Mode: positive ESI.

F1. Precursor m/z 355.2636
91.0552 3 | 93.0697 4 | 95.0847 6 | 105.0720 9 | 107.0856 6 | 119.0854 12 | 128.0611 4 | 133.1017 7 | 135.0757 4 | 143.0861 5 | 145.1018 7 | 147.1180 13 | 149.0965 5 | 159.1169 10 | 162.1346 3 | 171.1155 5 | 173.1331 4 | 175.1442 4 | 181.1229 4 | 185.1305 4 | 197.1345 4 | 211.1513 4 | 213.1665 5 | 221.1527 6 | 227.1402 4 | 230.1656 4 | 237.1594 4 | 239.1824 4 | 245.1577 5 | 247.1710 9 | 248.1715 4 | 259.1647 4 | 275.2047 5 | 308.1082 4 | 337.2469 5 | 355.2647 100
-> Composition C24H35O2+; not identified further. Observed at 236 s.

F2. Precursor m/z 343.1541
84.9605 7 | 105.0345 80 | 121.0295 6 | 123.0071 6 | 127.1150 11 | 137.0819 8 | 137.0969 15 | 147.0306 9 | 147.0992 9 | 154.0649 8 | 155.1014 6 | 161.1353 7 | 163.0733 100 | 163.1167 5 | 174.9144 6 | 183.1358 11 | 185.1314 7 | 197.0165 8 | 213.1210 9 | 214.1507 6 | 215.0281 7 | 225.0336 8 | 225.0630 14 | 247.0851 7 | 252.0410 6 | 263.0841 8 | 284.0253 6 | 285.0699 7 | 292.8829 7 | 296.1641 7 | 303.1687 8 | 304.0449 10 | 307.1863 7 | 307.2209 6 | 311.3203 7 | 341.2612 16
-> Composition C20H23O5+; not identified further. Much of the strong signal is not assigned to this ion. Observed at 239 s.

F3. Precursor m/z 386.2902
77.0382 6 [C6H5+] | 79.0514 7 | 81.0692 19 [C6H9+] | 82.0720 5 | 83.0473 5 | 83.0855 19 [C6H11+] | 85.0293 5 [C4H5O2+] | 95.0845 29 [C7H11+] | 97.1018 5 [C7H13+] | 101.0960 5 [C6H13O+] | 104.0560 5 | 105.0696 68 [C8H9+] | 109.0984 8 | 121.0659 6 | 123.1156 5 | 135.1156 5 | 150.8905 5 | 163.0776 5 | 165.1634 9 [C12H21+] | 178.9967 6 | 183.1718 12 | 229.1045 11 | 235.1334 9 | 243.0540 5 | 248.0936 5 | 273.1456 7 | 283.1763 6 | 285.0837 5 | 290.0071 5 | 298.0057 5 | 313.9152 6 | 320.9786 5 | 324.0828 7 | 327.2369 7 | 353.9811 6 | 386.2909 100 [precursor]
-> Ion formula probably C21H40NO5+. Observed at 239 s.
Structure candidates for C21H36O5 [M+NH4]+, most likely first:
- Carboprost, CCCCCC(C)(O)C=CC1C(O)CC(O)C1CC=CCCCC(=O)O: 0.10
- CCCCCC(C)(O)C=CC1C(O)CC(O)C1CCC=CCCC(=O)O: 0.03
- none of these: 0.87

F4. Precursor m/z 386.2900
79.0533 11 [C6H7+] | 83.0844 11 | 85.0289 8 [C4H5O2+] | 95.0861 15 [C7H11+] | 105.0306 10 | 105.0694 100 [C8H9+] | 109.1028 13 | 111.0439 9 [C6H7O2+] | 111.1167 8 [C8H15+] | 121.0631 18 | 122.0313 10 | 123.0826 9 | 123.9112 7 | 132.9898 9 | 149.0631 16 | 151.9756 9 | 157.0292 13 | 157.0817 7 | 183.0697 10 | 183.1738 15 [C12H23O+] | 184.8837 9 | 202.0773 10 | 204.1581 9 [C10H22NO3+] | 231.0692 15 | 244.0554 9 | 249.0652 8 | 261.0789 8 | 274.9309 10 | 281.1095 10 | 286.9974 7 | 309.2001 8 | 327.2279 11 | 334.2011 10 | 344.2108 8 | 371.2586 9 | 386.2881 35 [precursor]
-> Ion formula probably C21H40NO5+. This scan alone may not settle the call. Observed at 241 s.

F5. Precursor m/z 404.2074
93.0703 16 [C7H9+] | 105.0694 100 [C8H9+] | 106.0722 10 | 121.0636 46 | 122.0692 8 | 129.0561 12 | 147.0657 15 [C6H11O4+] | 233.0804 4 [C13H13O4+] | 267.1229 8 [C14H19O5+] | 268.1274 5 | 383.1758 5 | 387.1765 5
-> Ion formula probably C22H30NO6+. This scan alone may not settle the call. Observed at 243 s.

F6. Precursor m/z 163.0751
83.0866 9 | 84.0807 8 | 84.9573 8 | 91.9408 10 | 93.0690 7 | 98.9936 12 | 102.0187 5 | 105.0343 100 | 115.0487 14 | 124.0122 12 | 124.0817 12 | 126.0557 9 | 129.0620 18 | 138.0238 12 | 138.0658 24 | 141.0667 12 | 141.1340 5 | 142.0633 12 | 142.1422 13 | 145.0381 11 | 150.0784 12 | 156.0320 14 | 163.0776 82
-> Low-mass fragments fit 84.0807 C5H10N+, 83.0866 C6H11+. Candidate ion formulas, none certain: C10H11O2+ (score 0.13, explains 21%). Observed at 244 s.

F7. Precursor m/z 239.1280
77.0397 10 | 85.0272 4 | 95.0491 16 [C6H7O+] | 105.0332 100 [C7H5O+] | 112.9896 9 | 117.0892 9 | 121.0637 6 | 121.1007 9 [C9H13+] | 135.9554 7 | 136.9889 6 | 139.0413 9 | 140.1093 8 | 141.0689 7 [C11H9+ (C2H10O4 lost)] | 147.0334 7 | 159.1008 6 [C8H15O3+ (C5H4O lost)] | 163.0761 92 [C10H11O2+ (C3H8O2 lost)] | 182.9751 8 | 189.9864 7 | 202.0142 7 | 221.1759 5 | 222.1176 4 | 222.1476 7
-> Ion C13H19O4+, likely [M+H]+ of C13H18O4; structure open. Class: Benzene and substituted derivatives. This scan alone may not settle the call. Observed at 245 s.
Structure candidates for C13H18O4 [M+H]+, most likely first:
- 1-(2-hydroxypropoxy)propan-2-yl benzoate, CC(O)COCC(C)OC(=O)c1ccccc1: 0.30
- 3-(3-hydroxypropoxy)propyl benzoate, O=C(OCCCOCCCO)c1ccccc1: 0.11
- 2-(2-hydroxypropoxy)propyl benzoate, CC(O)COC(C)COC(=O)c1ccccc1: 0.05
- 1-(1-hydroxypropan-2-yloxy)propan-2-yl benzoate, CC(CO)OCC(C)OC(=O)c1ccccc1: 0.05
- 2-(1-hydroxypropan-2-yloxy)propyl benzoate, CC(CO)OC(C)COC(=O)c1ccccc1: 0.03
- none of these: 0.46

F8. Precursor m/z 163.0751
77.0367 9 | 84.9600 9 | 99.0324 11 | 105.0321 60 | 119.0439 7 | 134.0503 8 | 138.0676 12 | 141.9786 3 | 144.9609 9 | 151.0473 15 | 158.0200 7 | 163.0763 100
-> Composition C10H11O2+; not identified further. Possibly formed in the source. Observed at 246 s.

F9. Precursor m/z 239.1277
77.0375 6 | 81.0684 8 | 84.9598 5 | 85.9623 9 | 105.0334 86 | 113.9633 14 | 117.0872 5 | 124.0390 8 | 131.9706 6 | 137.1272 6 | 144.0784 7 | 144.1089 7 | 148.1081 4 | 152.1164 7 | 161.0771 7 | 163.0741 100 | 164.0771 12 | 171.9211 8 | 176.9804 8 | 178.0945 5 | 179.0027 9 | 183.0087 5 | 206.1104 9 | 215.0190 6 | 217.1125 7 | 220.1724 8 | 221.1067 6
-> Ion C13H19O4+, likely [M+H]+ of C13H18O4; structure open. Observed at 246 s.

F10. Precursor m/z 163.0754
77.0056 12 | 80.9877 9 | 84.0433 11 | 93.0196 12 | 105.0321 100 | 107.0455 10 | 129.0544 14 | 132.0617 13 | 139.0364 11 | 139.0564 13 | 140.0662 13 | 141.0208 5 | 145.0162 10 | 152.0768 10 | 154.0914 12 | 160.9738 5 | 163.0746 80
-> Ion formula probably C10H11O2+. Possibly formed in the source. Observed at 247 s.

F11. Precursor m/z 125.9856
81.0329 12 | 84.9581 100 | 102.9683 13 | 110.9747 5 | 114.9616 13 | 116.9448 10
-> Probably not a sample metabolite as such: calcium adduct ion, CaC3H4NO2+. Observed at 248 s.

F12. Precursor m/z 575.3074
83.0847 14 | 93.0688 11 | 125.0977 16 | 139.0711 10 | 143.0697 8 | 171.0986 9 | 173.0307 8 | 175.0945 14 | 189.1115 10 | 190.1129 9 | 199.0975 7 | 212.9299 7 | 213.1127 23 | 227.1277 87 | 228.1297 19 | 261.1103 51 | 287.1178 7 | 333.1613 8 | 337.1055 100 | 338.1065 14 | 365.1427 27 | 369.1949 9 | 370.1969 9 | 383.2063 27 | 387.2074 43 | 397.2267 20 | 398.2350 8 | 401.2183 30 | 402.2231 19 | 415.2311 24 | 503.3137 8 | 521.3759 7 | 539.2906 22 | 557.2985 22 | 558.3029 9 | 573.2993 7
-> Composition C28H47O12+; not identified further. This scan alone may not settle the call. Observed at 248 s.

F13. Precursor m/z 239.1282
84.9602 7 | 85.1026 8 | 99.0821 8 | 105.0317 82 | 112.0858 9 | 119.0849 11 [C9H11+] | 128.1149 10 | 130.0463 8 | 142.9796 9 | 148.1206 8 | 151.1107 6 | 160.9933 4 | 163.0307 5 | 163.0755 100 [C10H11O2+ (C3H8O2 lost)] | 165.0539 8 [C9H9O3+ (C4H10O lost)] | 191.0603 8 | 197.0681 8 | 206.2415 7 | 213.0803 7 | 215.0215 9 | 220.1305 9 | 220.1741 9 | 234.0357 8
-> Ion C13H19O4+, likely [M+H]+ of C13H18O4; structure open. Class: Benzene and substituted derivatives. Observed at 248 s.
Structure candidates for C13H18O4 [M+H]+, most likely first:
- 2-(2-hydroxypropoxy)propyl benzoate, CC(O)COC(C)COC(=O)c1ccccc1: 0.12
- 1-(2-hydroxypropoxy)propan-2-yl benzoate, CC(O)COCC(C)OC(=O)c1ccccc1: 0.05
- none of these: 0.83

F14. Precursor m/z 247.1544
81.0702 7 [C6H9+] | 86.9758 8 | 89.0235 100 [C3H5O3+] | 95.0489 11 [C6H7O+] | 99.0070 5 [C4H3O3+] | 100.0520 8 | 105.0341 10 [C7H5O+] | 117.0192 6 [C4H5O4+] | 123.0778 5 | 145.0883 20 | 158.0431 4 | 159.0104 10 | 160.9917 9 | 161.1074 16 | 164.0214 11 | 174.0837 6 | 178.9998 6 | 195.9176 5 | 197.0466 7 | 229.0990 5 | 231.0583 5 | 237.0451 9
-> Ion formula probably C12H23O5+. This scan alone may not settle the call. Observed at 252 s.
Structure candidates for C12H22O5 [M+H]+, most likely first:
- dibutyl (s)-malate, CCCCOC(=O)CC(O)C(=O)OCCCC: 0.18
- butyl 2-(2-butoxy-2-oxoethoxy)acetate, CCCCOC(=O)COCC(=O)OCCCC: 0.05
- none of these: 0.77

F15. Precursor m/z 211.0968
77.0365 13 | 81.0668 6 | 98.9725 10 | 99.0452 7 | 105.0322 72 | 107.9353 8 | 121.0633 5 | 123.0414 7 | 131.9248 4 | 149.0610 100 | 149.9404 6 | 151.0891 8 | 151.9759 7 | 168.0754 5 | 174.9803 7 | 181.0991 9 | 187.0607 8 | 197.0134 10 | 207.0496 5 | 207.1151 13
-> Composition C11H15O4+; not identified further. This scan alone may not settle the call. Observed at 256 s.

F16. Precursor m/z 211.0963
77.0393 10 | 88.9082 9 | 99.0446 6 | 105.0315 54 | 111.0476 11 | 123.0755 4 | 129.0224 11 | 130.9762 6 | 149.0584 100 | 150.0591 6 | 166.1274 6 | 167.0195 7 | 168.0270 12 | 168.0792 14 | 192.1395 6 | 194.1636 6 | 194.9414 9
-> Ion C11H15O4+, likely [M+H]+ of C11H14O4; structure open. Observed at 257 s.

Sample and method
Species: Homo sapiens
MS platform: maXis
Material: stool
Extract: 90% EtOH
Treatment: antibiotic use within <1 month
Clinical group: born by C-section
Title: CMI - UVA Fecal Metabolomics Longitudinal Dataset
Keywords: CMI, GNPS, Fecal, Metabolomics
